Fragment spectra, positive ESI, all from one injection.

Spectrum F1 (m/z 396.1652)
227.1068;162(C15H15O2+) 241.1231;205(C16H17O2+) 243.1386;150(C16H19O2+) 255.1019;157(C16H15O3+) 255.1387;183(C17H19O2+) 269.1176;254(C17H17O3+) 269.1537;172(C18H21O2+) 271.1333;176(C17H19O3+) 273.1129;158(C16H17O4+) 287.1282;292(C17H19O4+) 297.1128;207(C18H17O4+) 297.1489;277 301.1079;169(C17H17O5+) 301.1443;170(C18H21O4+) 315.1228;538(C18H19O5+) 315.1596;421 325.1440;211 333.1338;502(C18H21O6+) 333.1710;217 343.1176;412(C19H19O6+) 343.1546;550 360.1449;150(C19H22NO6+) 361.1283;963(C19H21O7+) 361.1660;695 378.1537;323 379.1394;999(C19H23O8+) 379.1777;439 396.1646;350(C19H26NO8+ precursor)
ID: C19H26NO8+; most likely C19H22O8 as [M+NH4]+. No structure assigned. (p = 0.90). Eluted at 289 s.

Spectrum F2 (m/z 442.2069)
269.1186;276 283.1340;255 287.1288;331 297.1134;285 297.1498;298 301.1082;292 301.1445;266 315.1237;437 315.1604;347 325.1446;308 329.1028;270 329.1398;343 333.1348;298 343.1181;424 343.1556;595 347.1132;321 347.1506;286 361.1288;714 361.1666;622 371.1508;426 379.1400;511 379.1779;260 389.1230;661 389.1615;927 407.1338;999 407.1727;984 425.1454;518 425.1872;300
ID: C21H32NO9+; most likely C21H28O9 as [M+NH4]+. No structure assigned. Eluted at 293 s.

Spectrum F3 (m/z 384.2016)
171.1168;135(C13H15+) 173.0962;132(C12H13O+) 215.1071;176 229.1225;206 243.1020;171 243.1384;171(C16H19O2+) 257.1176;243(C16H17O3+) 257.1538;162(C17H21O2+) 259.1334;159(C16H19O3+) 261.1126;142 271.1331;140(C17H19O3+) 275.1282;261(C16H19O4+) 285.1126;256(C17H17O4+) 285.1488;288(C18H21O3+) 289.1075;164(C16H17O5+) 289.1439;134(C17H21O4+) 303.1231;579(C17H19O5+) 303.1593;384(C18H23O4+) 307.1182;132(C16H19O6+) 313.1438;237(C19H21O4+) 321.1337;502(C17H21O6+) 321.1700;143(C18H25O5+) 331.1176;462 331.1545;532(C19H23O5+) 349.1282;999 349.1654;575(C19H25O6+) 367.1390;738 367.1768;270
ID: C19H30NO7+; most likely C19H26O7 as [M+NH4]+. No structure assigned. (p = 0.99). Eluted at 295 s.

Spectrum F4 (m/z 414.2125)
227.1074;174(C15H15O2+) 229.1227;172 231.1017;170 245.1173;200 269.1175;194(C17H17O3+) 273.1123;274 273.1485;166(C17H21O3+) 287.1279;342(C17H19O4+) 291.1229;200 297.1483;165(C19H21O3+) 301.1072;225(C17H17O5+) 301.1435;203(C18H21O4+) 305.1386;246(C17H21O5+) 315.1226;408(C18H19O5+) 315.1594;384(C19H23O4+) 319.1177;262(C17H19O6+) 333.1333;656(C18H21O6+) 333.1701;323(C19H25O5+) 337.1286;209(C17H21O7+) 343.1172;232 343.1544;292(C20H23O5+) 351.1443;510(C18H23O7+) 361.1278;630 361.1655;521(C20H25O6+) 365.1235;168 379.1389;999 379.1770;457 397.1495;531
ID: C20H32NO8+; most likely C20H28O8 as [M+NH4]+. No structure assigned. (p = 0.98). Eluted at 302 s.

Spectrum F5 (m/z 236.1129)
101.0598;207(C5H9O2+) 102.0631;167 111.0441;11 117.0547;29 159.0654;999(C7H11O4+) 176.0702;18 176.1054;12 186.0761;11 190.1217;16 201.1120;17 204.0655;11 218.0817;17 218.1172;34
ID: [M+NH4]+ of C9H14O6, probably triacetin, CC(=O)OCC(COC(C)=O)OC(C)=O. (p = 0.73). Eluted at 309 s.
Candidates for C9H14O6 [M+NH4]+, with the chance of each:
0.73 triacetin, CC(=O)OCC(COC(C)=O)OC(C)=O
0.06 1,1-diacetyloxypropan-2-yl acetate, CC(=O)OC(C)C(OC(C)=O)OC(C)=O
0.21 other

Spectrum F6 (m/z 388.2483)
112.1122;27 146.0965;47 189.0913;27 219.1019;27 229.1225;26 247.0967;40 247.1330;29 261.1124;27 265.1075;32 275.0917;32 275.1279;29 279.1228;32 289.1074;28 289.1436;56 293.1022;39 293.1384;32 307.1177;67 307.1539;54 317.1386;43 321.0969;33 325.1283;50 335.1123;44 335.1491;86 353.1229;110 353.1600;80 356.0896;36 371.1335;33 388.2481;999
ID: Fragments with one fitting formula: 146.0965 C10H12N+, 112.1122 C7H14N+. Eluted at 309 s.

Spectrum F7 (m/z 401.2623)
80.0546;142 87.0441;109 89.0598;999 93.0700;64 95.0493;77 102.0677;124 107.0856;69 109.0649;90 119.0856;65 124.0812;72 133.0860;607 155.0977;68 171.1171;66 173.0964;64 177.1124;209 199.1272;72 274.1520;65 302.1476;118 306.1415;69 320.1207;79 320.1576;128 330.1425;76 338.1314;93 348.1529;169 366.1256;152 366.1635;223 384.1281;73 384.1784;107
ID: Fragments with one fitting formula: 171.1171 C13H15+, 133.0860 C6H13O3+, 119.0856 C9H11+, 109.0649 C7H9O+, 107.0856 C8H11+, 95.0493 C6H7O+, 93.0700 C7H9+, 89.0598 C4H9O2+, 87.0441 C4H7O2+. Possible markers: 133.0860 (polyethylene glycol unit), 89.0598 (polyethylene glycol unit). Eluted at 309 s.

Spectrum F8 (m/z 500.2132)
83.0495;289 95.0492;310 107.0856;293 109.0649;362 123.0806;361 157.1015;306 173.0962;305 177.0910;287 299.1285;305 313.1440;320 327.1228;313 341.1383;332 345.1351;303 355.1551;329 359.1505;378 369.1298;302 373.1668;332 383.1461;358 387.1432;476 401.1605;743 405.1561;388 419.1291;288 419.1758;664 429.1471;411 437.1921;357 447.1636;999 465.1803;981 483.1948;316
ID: C23H34NO11+; most likely C23H30O11 as [M+NH4]+. No structure assigned. Eluted at 311 s.

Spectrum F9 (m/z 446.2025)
109.0650;334(C7H9O+) 161.0964;258(C11H13O+) 173.0963;251(C12H13O+) 189.0912;251(C12H13O2+) 231.1022;308(C14H15O3+) 259.1331;261 273.1124;282 287.1279;312(C17H19O4+) 291.1229;268 301.1076;273(C17H17O5+) 301.1437;298(C18H21O4+) 305.1390;321(C17H21O5+) 315.1226;350(C18H19O5+) 319.1180;295(C17H19O6+) 319.1544;332(C18H23O5+) 329.1385;362(C19H21O5+) 333.1335;420(C18H21O6+) 347.1121;270(C18H19O7+) 347.1492;634(C19H23O6+) 351.1448;451(C18H23O7+) 361.1284;365(C19H21O7+) 365.1227;362(C18H21O8+) 365.1600;693(C19H25O7+) 375.1440;490(C20H23O7+) 379.1401;372(C19H23O8+) 383.1761;311 393.1548;999(C20H25O8+) 411.1690;893
ID: C20H32NO10+; most likely C20H28O10 as [M+NH4]+. No structure assigned. (p = 0.89). Eluted at 314 s.

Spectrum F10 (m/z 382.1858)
203.1067;151(C13H15O2+) 215.1069;182(C14H15O2+) 217.1224;155(C14H17O2+) 229.1227;260(C15H17O2+) 243.1018;194 243.1384;244(C16H19O2+) 257.1175;272(C16H17O3+) 257.1538;251(C17H21O2+) 259.1332;174(C16H19O3+) 261.1125;170(C15H17O4+) 271.1330;164(C17H19O3+) 275.1279;311(C16H19O4+) 285.1127;235(C17H17O4+) 285.1488;397(C18H21O3+) 289.1075;196(C16H17O5+) 289.1438;218(C17H21O4+) 303.1230;568(C17H19O5+) 303.1594;595(C18H23O4+) 307.1179;175(C16H19O6+) 313.1438;280 321.1335;511(C17H21O6+) 321.1700;235(C18H25O5+) 331.1175;431 331.1545;674 349.1280;999 349.1653;846 367.1386;693 367.1765;478
ID: Best ion formula, uncertain: C19H28NO7+. (p = 0.85). Eluted at 320 s.

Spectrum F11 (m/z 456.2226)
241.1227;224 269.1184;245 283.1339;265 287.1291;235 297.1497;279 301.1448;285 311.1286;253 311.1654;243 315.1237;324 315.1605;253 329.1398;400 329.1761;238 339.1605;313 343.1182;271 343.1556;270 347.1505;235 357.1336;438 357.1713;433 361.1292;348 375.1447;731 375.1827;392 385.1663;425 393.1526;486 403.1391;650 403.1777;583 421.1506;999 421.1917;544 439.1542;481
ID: C22H34NO9+; most likely C22H30O9 as [M+NH4]+. No structure assigned. Eluted at 321 s.

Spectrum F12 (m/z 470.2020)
109.0650;199(C7H9O+) 189.0910;183(C12H13O2+) 229.1226;185(C15H17O2+) 255.1392;189 269.1176;205 283.1331;230 297.1483;201(C19H21O3+) 311.1280;279(C19H19O4+) 325.1438;234(C20H21O4+) 329.1386;293(C19H21O5+) 339.1224;206(C20H19O5+) 343.1171;182(C19H19O6+) 343.1544;363(C20H23O5+) 353.1380;208(C21H21O5+) 353.1757;187 357.1334;289(C20H21O6+) 371.1490;508(C21H23O6+) 371.1868;233 375.1445;339(C20H23O7+) 389.1596;661(C21H25O7+) 393.1545;201(C20H25O8+) 399.1425;274 399.1815;266 407.1740;394 417.1543;692(C22H25O8+) 417.1947;326 435.1636;999 453.1787;430
ID: C22H32NO10+; most likely C22H28O10 as [M+NH4]+. No structure assigned. (p = 0.93). Eluted at 323 s.

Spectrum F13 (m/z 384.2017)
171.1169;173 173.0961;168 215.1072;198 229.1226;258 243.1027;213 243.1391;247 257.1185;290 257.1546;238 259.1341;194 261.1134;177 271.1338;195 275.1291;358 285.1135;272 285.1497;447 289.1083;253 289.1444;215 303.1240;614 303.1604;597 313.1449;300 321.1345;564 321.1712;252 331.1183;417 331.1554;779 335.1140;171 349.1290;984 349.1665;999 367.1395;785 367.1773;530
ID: C19H30NO7+; most likely C19H26O7 as [M+NH4]+. No structure assigned. Eluted at 327 s.

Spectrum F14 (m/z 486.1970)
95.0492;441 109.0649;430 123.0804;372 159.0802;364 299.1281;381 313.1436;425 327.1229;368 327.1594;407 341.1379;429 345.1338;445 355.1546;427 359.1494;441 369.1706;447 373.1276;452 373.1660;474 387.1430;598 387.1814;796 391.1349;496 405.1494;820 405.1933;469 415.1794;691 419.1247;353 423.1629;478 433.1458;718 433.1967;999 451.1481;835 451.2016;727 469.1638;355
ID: The ion is C22H32NO11+. This scan alone may not settle the call. Eluted at 327 s.

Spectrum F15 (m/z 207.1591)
83.0858;56(C6H11+) 89.0598;999(C4H9O2+) 91.0542;47(C7H7+) 93.0699;44(C7H9+) 101.0961;90(C6H13O+) 105.0700;95(C8H9+) 107.0856;112(C8H11+) 109.0649;44(C7H9O+) 119.0857;128(C9H11+) 121.1012;42(C9H13+) 123.0806;50(C8H11O+) 131.0855;40 133.0649;41 133.0861;133(C6H13O3+) 133.1013;81 145.1014;42 147.0636;59 147.0806;119 147.1169;89 149.0963;233 151.0758;68 151.0965;88(C6H15O4+) 161.0962;103 161.1326;66 165.1137;78 189.0548;40 189.0895;63 189.1272;82
ID: [M+H]+ of C10H22O4; a weak lead is Triethylene glycol monobutyl ether, CCCCOCCOCCOCCO or something close to it. Likely class: Organooxygen compounds. (p = 0.63). Eluted at 329 s.

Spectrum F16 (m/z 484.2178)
95.0492;240(C6H7O+) 107.0856;219(C8H11+) 109.0649;257(C7H9O+) 135.0806;228(C9H11O+) 157.1018;218(C12H13+) 161.0961;251(C11H13O+) 173.0960;222(C12H13O+) 189.0912;228(C12H13O2+) 297.1490;306 311.1283;251 325.1443;300(C20H21O4+) 329.1391;239 339.1602;273(C21H23O4+) 343.1551;322(C20H23O5+) 357.1327;248(C20H21O6+) 357.1708;322(C21H25O5+) 367.1547;351(C22H23O5+) 371.1496;281(C21H23O6+) 385.1651;625(C22H25O6+) 389.1615;299 403.1364;282 403.1764;645(C22H27O7+) 413.1575;423 421.1489;271(C21H25O9+) 421.1978;234 431.1708;844(C23H27O8+) 449.1862;999 467.1996;262
ID: C23H34NO10+; most likely C23H30O10 as [M+NH4]+. No structure assigned. (p = 0.89). Eluted at 329 s.

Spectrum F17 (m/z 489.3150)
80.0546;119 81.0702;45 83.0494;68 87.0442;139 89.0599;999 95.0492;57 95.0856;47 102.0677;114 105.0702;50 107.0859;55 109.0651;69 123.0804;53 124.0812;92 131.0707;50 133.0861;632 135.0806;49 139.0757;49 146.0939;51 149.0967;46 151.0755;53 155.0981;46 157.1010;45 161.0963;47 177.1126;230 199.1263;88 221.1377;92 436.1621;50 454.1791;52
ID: Fragments with one fitting formula: 151.0755 C9H11O2+, 133.0861 C6H13O3+, 131.0707 C6H11O3+, 123.0804 C8H11O+, 109.0651 C7H9O+, 107.0859 C8H11+, 105.0702 C8H9+, 95.0492 C6H7O+, 89.0599 C4H9O2+, 87.0442 C4H7O2+, 83.0494 C5H7O+. Possible markers: 133.0861 (polyethylene glycol unit), 89.0599 (polyethylene glycol unit). Eluted at 332 s.

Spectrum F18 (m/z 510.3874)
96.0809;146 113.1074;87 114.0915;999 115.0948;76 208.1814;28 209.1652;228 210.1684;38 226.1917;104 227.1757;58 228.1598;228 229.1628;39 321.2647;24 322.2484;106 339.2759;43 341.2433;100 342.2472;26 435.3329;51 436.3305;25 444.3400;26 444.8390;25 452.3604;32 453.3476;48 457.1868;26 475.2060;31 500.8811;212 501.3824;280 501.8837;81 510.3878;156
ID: Fragments with one fitting formula: 114.0915 C6H12NO+, 113.1074 C6H13N2+, 96.0809 C6H10N+. Eluted at 343 s.

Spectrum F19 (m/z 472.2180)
95.0492;267(C6H7O+) 107.0856;269(C8H11+) 109.0648;275(C7H9O+) 123.0807;255(C8H11O+) 135.0806;260(C9H11O+) 173.0963;258(C12H13O+) 245.1170;269(C15H17O3+) 299.1282;326 313.1437;344(C19H21O4+) 327.1596;325(C20H23O4+) 331.1178;247 331.1543;290(C19H23O5+) 341.1387;375(C20H21O5+) 345.1328;337(C19H21O6+) 345.1707;344(C20H25O5+) 355.1542;350(C21H23O5+) 359.1497;458(C20H23O6+) 373.1645;661(C21H25O6+) 377.1602;404(C20H25O7+) 387.1438;298(C21H23O7+) 391.1372;389 391.1762;665(C21H27O7+) 401.1559;450 405.1569;342 409.1948;299 419.1700;824(C22H27O8+) 437.1364;311 437.1870;999
ID: The ion is C22H34NO10+. (p = 0.99). Eluted at 343 s.

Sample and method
Source given for the study: environmental samples
Acquired on: Q Exactive
Study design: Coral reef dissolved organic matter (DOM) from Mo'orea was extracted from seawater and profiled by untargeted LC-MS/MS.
Setting: coral reef, Mo'orea
Material: seawater DOM (PPL extract)
Method: Q Exactive LC-MS/MS, PPL extract
Dataset: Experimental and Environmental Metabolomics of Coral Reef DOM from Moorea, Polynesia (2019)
